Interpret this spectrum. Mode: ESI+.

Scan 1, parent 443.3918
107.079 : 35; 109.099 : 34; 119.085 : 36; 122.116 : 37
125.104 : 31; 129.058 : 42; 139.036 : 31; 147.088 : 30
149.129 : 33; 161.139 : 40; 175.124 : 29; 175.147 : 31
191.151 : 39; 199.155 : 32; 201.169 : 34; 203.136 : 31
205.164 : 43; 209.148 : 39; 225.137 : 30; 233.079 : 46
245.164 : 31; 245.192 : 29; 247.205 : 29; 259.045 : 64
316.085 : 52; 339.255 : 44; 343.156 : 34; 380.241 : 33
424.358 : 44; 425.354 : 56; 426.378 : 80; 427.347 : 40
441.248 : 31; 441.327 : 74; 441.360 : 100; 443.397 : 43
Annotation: Tentative composition C30H51O2+. This scan alone may not settle the call. Some main peaks are unassigned, so the spectrum may be mixed. Observed at 7.8 min.

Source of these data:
Sample origin: Homo sapiens
Mass spectrometer: maXis
Preparation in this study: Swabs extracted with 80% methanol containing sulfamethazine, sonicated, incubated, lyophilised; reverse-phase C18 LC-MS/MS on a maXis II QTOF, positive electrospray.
Material: skin swab
Clinical group: deceased
Method: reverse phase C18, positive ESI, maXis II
Treatment: decomposition of donor body outdoors
Extract: 80% methanol
Dataset: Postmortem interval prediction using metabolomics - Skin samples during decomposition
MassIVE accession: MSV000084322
